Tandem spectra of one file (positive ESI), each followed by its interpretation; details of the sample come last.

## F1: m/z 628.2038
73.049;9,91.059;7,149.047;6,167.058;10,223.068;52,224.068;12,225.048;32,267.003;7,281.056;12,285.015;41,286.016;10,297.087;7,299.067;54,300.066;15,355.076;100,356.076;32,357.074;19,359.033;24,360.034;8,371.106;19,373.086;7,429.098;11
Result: Likely siloxane background ion. A better scan would help confirm this. Eluted at 9.0 min.

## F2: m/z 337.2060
111.117;3 (C8H15+),123.044;3,319.194;25 (C19H28ClN2+),320.201;6,335.189;3,337.206;100 (C19H30ClN2O+ precursor)
Result: Ion formula probably C19H30ClN2O+. A better scan would help confirm this. Eluted at 6.9 min.
Candidates for C19H29ClN2O [M+H]+, with the chance of each: 33% CN1CCN(CC(c2cccc(Cl)c2)C2(O)CCCCC2)CC1 | 67% other

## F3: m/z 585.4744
95.087;8 (C7H11+),109.102;16 (C8H13+),121.103;6,123.118;9 (C9H15+),133.102;10 (C10H13+),135.118;9 (C10H15+),137.134;7 (C10H17+),147.118;6 (C11H15+),165.130;8,195.143;8,209.157;7,235.207;16 (C16H27O+),243.213;14 (C18H27+),253.219;11 (C16H29O2+),261.223;26 (C18H29O+),270.317;6,279.234;100 (C18H31O2+),280.236;21,297.243;28 (C18H33O3+),298.251;10,561.353;20,562.358;10
Result: Ion formula probably C34H65O7+. Eluted at 7.5 min.

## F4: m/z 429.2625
105.071;4,133.102;5 (C10H13+),145.103;5 (C11H13+),147.117;8 (C11H15+),159.119;9 (C12H15+),161.133;9 (C12H17+),199.150;5 (C15H19+),207.140;6 (C13H19O2+),213.166;8 (C16H21+),227.182;5,245.155;6 (C16H21O2+),247.170;10,255.212;4,261.186;8 (C17H25O2+),337.257;5 (C24H33O+),355.264;100,356.269;38,357.272;5,373.273;19,374.277;10,411.221;6,429.262;52 (C24H38NaO5+ precursor)
Result: [M+Na]+ of C24H38O5; a weak lead is 3-Dehydrocholic acid, CC(CCC(=O)O)C1CCC2C3C(O)CC4CC(=O)CCC4(C)C3CC(O)C12C or something close to it. Eluted at 5.5 min.
Candidates for C24H38O5 [M+Na]+, with the chance of each: 47% 3-Dehydrocholic acid, CC(CCC(=O)O)C1CCC2C3C(O)CC4CC(=O)CCC4(C)C3CC(O)C12C | 53% other

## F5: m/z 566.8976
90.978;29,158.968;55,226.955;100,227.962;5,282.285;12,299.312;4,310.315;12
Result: Likely inorganic or metal-containing ion. Eluted at 11.1 min.

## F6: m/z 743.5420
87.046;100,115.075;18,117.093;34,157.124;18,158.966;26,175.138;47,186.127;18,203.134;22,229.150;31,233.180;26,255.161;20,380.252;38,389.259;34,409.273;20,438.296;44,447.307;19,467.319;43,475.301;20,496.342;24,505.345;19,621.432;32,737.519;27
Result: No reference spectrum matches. No confident formula. Small ions: 157.124 C9H17O2+, 117.093 C6H13O2+. Eluted at 10.5 min.

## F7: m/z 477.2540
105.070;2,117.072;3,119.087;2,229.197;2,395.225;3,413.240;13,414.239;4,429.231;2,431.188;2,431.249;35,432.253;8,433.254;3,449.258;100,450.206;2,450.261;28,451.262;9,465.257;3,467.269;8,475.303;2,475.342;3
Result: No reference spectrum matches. Tentative formulas, best first: C25H38N2O5P+ (65% of fragment height). Mass differences fit CO to 449.258, CH2O2 to 431.249, CH2O2 + H2O to 413.240. Eluted at 5.6 min.

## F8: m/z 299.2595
69.072;18,79.054;19 (C6H7+),81.070;59 (C6H9+),83.086;50 (C6H11+),91.055;14 (C7H7+),93.070;44 (C7H9+),95.086;100 (C7H11+),96.090;17,97.101;29 (C7H13+),105.070;21 (C8H9+),107.086;40 (C8H11+),109.102;77 (C8H13+),119.086;32 (C9H11+),121.102;63 (C9H13+),123.117;29 (C9H15+),133.102;47 (C10H13+),135.116;42 (C10H15+),147.119;31 (C11H15+),149.134;24 (C11H17+),161.134;19 (C12H17+),163.151;18,175.150;15
Result: A weak lead: FA 18:1;O, C18H34O3, [M+H]+. Eluted at 6.8 min.

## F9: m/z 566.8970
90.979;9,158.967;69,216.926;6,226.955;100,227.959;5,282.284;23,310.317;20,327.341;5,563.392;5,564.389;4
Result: Likely inorganic or metal-containing ion. Eluted at 10.9 min.

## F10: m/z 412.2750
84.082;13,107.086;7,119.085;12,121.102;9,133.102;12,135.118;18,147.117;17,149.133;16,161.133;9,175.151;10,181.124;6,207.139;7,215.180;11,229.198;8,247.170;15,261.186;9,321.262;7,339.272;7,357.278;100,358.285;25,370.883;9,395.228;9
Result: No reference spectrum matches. No confident formula. Small ions: 161.133 C12H17+, 149.133 C11H17+, 135.118 C10H15+, 133.102 C10H13+, 121.102 C9H13+, 107.086 C8H11+, 84.082 C5H10N+. Eluted at 6.2 min.

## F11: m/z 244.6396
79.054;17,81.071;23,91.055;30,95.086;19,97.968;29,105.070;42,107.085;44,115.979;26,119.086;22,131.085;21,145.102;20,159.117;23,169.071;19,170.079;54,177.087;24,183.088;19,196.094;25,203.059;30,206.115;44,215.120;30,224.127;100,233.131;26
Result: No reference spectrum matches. No confident formula. Eluted at 5.5 min.

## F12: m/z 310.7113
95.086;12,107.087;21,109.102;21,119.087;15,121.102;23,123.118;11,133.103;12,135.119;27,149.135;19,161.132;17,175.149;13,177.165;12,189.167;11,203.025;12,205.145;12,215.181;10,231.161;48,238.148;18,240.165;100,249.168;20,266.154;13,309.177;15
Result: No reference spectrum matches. No confident formula. Small ions: 109.102 C8H13+, 107.087 C8H11+, 95.086 C7H11+. Eluted at 7.5 min.

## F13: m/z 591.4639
293.213;13 (C18H29O3+),294.217;1,310.313;2,321.244;11 (C20H33O3+),589.372;2,589.405;3,591.465;100 (C36H63O6+ precursor)
Result: Ion formula probably C36H63O6+. This ion alone may not settle the call. Eluted at 8.2 min.

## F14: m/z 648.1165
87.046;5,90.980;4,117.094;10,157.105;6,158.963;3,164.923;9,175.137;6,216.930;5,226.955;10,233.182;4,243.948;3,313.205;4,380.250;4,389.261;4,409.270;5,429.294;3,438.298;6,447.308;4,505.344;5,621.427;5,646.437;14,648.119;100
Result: Likely inorganic or metal-containing ion. A better scan would help confirm this. Eluted at 11.1 min.

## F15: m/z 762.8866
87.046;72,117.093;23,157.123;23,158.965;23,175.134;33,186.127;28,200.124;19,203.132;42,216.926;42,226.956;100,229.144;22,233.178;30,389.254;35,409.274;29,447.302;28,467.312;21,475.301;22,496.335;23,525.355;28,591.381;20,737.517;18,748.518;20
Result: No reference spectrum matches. No confident formula. Small ions: 87.046 C4H7O2+. Eluted at 11.2 min.

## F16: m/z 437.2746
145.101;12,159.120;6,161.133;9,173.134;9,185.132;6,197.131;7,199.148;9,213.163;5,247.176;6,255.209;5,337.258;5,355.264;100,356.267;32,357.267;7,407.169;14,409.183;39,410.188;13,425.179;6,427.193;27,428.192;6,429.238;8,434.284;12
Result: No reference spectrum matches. No confident formula. Small ions: 173.134 C13H17+, 161.133 C12H17+. Eluted at 5.5 min.

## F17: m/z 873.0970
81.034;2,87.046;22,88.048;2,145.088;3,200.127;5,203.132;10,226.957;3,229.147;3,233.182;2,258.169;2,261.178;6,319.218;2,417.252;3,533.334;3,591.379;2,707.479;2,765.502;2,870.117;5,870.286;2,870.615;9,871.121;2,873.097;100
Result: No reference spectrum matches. No confident formula. Small ions: 87.046 C4H7O2+. Eluted at 10.5 min.

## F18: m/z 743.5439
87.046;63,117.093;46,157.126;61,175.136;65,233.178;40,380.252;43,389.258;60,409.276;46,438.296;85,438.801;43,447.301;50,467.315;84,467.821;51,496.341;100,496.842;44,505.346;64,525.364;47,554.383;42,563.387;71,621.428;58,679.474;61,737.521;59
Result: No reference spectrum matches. No confident formula. Small ions: 87.046 C4H7O2+. Eluted at 10.7 min.

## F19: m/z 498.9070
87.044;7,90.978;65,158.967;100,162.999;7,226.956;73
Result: Probably not a sample metabolite as such: salt cluster ion, C7H3O10F6Na6+. Eluted at 11.2 min.

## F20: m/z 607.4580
165.092;22 (C10H13O2+),288.062;4,337.238;22,338.243;7,605.426;6,607.458;100 (C34H64NaO7+ precursor)
Result: Ion formula probably C34H64NaO7+. Eluted at 7.5 min.

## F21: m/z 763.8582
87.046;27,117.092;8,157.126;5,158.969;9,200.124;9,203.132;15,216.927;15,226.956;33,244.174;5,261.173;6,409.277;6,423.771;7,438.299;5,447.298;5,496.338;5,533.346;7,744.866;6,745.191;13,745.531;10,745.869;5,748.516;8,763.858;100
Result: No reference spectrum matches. No confident formula. Small ions: 117.092 C6H13O2+, 87.046 C4H7O2+. Eluted at 11.0 min.

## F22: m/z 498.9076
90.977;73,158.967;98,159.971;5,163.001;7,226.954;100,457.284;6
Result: Likely inorganic or metal-containing ion. Eluted at 11.3 min.

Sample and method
Organism: Mus musculus
MS platform: maXis
Study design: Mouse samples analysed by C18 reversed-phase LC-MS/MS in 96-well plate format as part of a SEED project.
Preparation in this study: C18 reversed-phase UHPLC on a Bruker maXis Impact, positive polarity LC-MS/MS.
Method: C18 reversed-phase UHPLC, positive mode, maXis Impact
Project: SEED - select analysis files
Accession: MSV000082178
